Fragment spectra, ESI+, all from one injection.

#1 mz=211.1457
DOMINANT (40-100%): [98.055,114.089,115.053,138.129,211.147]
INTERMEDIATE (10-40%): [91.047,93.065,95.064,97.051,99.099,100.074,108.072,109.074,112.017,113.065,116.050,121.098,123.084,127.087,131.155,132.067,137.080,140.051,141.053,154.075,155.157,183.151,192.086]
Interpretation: Tentative composition C11H19N2O2+. Retention time: 80 s.

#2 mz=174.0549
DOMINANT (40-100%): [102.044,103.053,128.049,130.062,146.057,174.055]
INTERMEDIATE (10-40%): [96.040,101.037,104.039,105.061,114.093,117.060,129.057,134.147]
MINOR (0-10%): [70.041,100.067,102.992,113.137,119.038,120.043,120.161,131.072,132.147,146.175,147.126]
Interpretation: Ion C10H8NO2+, likely [M+H]+ of C10H7NO2; structure open. Retention time: 235 s.

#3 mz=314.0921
DOMINANT (40-100%): [97.024,136.058]
INTERMEDIATE (10-40%): [91.051 [C2H7N2O2+],98.029]
MINOR (0-10%): [103.047,106.065 [C7H8N+],107.060 [C6H7N2+],109.046,114.047,115.051 [C4H7N2O2+],117.059,119.034,121.058,122.069,125.054,127.072,130.081,131.108,137.060,138.999,145.092,155.090,268.073,279.212,296.077,297.079,312.070,312.214]
Interpretation: Tentative composition C11H16N5O4S+. (p = 0.57). Retention time: 236 s.
Chance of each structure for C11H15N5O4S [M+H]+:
- 0.20 5'-Deoxy-5'-(methylsulfinyl)adenosine, C[S+]([O-])CC1OC(n2cnc3c(N)ncnc32)C(O)C1O
- 0.80 something else

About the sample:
Sample origin: Streptomyces
MS platform: GCT
Sample metadata: material: bacterial culture isolated from marine sponge; setting: marine sponge-associated
Dataset: Streptomyces from around Sabang island
Tags: Marine Bacteria, Streptomyces
Accession: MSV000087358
